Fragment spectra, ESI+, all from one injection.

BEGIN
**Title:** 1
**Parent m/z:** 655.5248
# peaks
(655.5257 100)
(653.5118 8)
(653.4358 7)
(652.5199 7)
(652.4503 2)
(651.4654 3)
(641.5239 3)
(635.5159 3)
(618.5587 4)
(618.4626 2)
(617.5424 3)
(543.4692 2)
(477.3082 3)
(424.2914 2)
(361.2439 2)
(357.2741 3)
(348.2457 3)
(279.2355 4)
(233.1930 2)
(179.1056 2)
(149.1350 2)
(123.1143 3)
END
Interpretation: Precursor loses HF to 635.5159. Formula: undetermined. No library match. Retention 12.1 min.

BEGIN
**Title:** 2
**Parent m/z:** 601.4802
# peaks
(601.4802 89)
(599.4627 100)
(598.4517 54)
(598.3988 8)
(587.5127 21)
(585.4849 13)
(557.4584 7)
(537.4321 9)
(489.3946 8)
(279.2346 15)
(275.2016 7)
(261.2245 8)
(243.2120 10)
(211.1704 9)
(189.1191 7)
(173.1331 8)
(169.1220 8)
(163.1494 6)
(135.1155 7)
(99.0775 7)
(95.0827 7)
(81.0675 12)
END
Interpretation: By mass alone: 169.1220 C10H17O2+. Formula: undetermined. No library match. Retention 12.1 min.

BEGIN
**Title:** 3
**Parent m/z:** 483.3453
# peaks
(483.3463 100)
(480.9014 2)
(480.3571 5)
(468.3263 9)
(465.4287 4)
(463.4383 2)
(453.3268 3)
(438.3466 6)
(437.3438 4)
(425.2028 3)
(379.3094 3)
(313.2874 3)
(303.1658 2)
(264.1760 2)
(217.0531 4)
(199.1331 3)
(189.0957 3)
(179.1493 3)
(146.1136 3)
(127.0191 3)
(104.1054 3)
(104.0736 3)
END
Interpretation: Tentative composition C31H47O4+. A better scan would help confirm this. Retention 12.1 min.

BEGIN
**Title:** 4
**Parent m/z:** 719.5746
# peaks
(719.5717 26) = precursor
(717.5684 4)
(717.5146 6)
(716.5471 7)
(663.4554 5)
(637.4966 2)
(558.5347 3)
(557.5357 11)
(556.5304 34) = C34H70NO4+
(539.5240 8)
(538.5175 14) = C34H68NO3+
(520.4935 2)
(495.2586 3)
(439.2038 3)
(318.2984 3)
(300.2957 2)
(282.2769 3)
(256.2649 3)
(185.0766 9)
(184.0733 100) = C5H15NO4P+
(124.9993 5) = C2H6O4P+
(101.0685 3)
END
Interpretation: A weak lead: SM 34:1;O3, C39H79N2O7P, [M+H]+. Retention 12.2 min.

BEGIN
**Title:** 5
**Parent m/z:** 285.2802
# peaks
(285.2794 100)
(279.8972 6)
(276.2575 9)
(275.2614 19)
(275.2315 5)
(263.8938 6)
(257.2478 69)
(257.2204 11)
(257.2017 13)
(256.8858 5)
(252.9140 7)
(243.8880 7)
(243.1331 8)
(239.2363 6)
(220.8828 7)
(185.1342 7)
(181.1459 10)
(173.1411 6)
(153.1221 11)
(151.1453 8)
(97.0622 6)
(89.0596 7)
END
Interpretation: [M+H]+ of C18H36O2; a weak lead is ethyl hexadecanoate, CCCCCCCCCCCCCCCC(=O)OCC or something close to it. Retention 12.2 min.

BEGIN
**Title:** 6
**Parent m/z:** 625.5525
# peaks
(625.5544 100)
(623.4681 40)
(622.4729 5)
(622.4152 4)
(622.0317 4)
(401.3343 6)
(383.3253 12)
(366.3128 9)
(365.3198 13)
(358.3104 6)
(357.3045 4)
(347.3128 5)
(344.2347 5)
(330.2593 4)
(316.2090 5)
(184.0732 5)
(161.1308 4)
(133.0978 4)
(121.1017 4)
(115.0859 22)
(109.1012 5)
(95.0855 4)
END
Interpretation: By mass alone: 121.1017 C9H13+, 115.0859 C5H11N2O+, 109.1012 C8H13+, 95.0855 C7H11+. Formula: undetermined. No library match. Retention 12.2 min.

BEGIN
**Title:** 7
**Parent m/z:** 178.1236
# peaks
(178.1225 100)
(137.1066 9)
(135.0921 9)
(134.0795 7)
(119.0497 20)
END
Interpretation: Composition C11H16NO+; not identified further. A better scan would help confirm this. Retention 12.2 min.

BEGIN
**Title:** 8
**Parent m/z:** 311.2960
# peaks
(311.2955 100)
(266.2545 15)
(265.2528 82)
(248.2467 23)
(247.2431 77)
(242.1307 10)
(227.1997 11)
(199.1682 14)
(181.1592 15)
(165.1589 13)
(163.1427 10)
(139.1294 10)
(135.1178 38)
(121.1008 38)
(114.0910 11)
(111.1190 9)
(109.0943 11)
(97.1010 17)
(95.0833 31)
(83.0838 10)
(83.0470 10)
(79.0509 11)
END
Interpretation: Likely formula C20H38O2 ([M+H]+, ion C20H39O2+). Retention 12.3 min.

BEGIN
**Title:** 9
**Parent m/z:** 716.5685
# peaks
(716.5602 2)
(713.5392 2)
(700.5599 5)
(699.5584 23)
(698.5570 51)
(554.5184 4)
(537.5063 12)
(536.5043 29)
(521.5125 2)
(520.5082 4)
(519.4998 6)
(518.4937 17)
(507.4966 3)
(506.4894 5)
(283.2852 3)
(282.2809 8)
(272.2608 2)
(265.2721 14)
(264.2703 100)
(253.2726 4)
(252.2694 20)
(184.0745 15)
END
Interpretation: Composition C40H78NO9+; not identified further. A better scan would help confirm this. Retention 12.3 min.

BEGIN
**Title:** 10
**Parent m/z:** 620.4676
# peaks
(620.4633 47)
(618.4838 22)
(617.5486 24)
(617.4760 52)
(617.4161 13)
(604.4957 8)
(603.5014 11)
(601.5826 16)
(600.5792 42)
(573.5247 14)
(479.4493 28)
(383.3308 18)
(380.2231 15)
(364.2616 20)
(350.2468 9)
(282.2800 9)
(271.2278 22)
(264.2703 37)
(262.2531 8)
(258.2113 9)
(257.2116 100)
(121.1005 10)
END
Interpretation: Tentative composition C33H67NO7P+. Retention 12.3 min.

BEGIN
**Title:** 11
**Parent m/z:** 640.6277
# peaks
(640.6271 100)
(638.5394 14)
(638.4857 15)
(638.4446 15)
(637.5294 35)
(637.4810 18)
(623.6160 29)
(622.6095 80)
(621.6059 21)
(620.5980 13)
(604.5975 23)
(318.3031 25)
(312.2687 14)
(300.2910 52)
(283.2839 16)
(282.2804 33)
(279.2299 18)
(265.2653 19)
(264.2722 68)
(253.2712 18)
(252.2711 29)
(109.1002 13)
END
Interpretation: By mass alone: 109.1002 C8H13+. Formula: undetermined. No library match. Retention 12.4 min.

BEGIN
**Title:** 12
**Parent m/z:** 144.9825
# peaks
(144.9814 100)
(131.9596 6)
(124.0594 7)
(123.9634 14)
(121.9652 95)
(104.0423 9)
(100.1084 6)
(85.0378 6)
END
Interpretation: Reads as inorganic or metal-containing ion. Retention 12.4 min.

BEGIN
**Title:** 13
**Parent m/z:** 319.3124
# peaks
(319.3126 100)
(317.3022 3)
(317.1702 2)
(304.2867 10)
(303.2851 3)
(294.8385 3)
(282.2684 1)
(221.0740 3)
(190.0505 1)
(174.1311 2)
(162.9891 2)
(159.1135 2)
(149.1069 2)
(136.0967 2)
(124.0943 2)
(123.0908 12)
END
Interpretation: Tentative formulas, best first: C21H39N2+ 0.15. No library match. Retention 12.4 min.

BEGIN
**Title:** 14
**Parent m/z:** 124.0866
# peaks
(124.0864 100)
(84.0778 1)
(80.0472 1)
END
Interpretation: Tentative composition C6H10N3+. A better scan would help confirm this. Retention 12.4 min.

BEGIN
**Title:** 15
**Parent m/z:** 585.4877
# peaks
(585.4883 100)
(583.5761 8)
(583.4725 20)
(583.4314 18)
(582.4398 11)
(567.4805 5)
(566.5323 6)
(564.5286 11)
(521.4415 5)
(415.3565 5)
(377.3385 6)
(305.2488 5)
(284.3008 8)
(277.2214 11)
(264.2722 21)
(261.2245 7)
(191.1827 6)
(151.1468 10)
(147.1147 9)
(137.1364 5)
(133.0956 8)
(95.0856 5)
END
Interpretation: Tentative composition C38H65O4+. A better scan would help confirm this. Retention 12.4 min.

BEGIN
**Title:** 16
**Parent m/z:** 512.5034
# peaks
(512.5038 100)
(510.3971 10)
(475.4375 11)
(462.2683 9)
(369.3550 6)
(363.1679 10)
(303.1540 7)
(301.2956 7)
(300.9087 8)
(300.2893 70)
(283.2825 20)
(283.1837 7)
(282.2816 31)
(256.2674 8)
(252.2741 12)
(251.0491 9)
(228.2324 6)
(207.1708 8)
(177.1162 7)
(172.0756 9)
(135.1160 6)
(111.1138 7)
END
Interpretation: Tentative composition C32H66NO3+. A better scan would help confirm this. Retention 12.5 min.

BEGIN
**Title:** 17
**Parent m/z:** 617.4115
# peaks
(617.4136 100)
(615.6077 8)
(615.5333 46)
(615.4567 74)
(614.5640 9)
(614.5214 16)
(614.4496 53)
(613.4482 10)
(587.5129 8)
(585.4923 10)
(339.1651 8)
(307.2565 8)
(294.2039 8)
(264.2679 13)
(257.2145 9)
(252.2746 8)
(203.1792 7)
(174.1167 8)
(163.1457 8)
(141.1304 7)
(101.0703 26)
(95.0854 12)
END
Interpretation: By mass alone: 101.0703 C4H9N2O+, 95.0854 C7H11+. Formula: undetermined. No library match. Retention 12.5 min.

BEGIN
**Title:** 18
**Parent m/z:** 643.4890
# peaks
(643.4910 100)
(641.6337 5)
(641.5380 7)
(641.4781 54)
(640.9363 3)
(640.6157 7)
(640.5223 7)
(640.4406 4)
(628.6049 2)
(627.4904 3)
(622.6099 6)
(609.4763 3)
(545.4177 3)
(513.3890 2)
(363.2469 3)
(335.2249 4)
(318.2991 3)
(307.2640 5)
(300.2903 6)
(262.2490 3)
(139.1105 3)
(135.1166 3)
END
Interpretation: Tentative composition C38H68NaO6+. A better scan would help confirm this. Retention 12.5 min.

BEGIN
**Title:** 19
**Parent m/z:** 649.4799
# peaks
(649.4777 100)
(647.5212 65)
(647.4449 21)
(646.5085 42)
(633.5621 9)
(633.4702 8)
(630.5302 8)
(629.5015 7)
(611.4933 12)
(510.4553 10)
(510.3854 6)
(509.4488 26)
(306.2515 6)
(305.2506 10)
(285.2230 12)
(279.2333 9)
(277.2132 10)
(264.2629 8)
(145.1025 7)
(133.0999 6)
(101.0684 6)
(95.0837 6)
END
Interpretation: Formula: undetermined. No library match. Retention 12.5 min.

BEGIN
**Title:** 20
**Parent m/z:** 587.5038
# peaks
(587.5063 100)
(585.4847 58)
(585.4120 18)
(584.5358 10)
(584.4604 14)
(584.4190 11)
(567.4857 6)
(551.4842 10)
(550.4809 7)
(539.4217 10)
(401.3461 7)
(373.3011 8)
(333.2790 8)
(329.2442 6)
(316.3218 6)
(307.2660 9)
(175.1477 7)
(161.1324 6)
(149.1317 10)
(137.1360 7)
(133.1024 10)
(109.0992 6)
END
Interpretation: By mass alone: 161.1324 C12H17+, 149.1317 C11H17+. Formula: undetermined. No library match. Retention 12.6 min.

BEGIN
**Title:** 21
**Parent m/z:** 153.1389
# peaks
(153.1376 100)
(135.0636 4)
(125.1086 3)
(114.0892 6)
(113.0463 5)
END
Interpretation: Tentative composition C9H17N2+. Retention 12.6 min.

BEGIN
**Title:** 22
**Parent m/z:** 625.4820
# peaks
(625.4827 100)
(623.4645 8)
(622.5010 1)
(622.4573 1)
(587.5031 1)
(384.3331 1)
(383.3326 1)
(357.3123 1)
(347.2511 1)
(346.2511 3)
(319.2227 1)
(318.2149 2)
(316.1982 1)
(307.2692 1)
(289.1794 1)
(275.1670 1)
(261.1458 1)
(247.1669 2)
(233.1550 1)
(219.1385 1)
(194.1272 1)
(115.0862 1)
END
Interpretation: Tentative composition C40H65O5+. A better scan would help confirm this. Retention 12.7 min.

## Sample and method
Species: Mus musculus
MS platform: maXis
Preparation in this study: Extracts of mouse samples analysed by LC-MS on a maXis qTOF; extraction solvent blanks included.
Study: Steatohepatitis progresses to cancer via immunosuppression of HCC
Tags: HCC, NAFLD, NASH
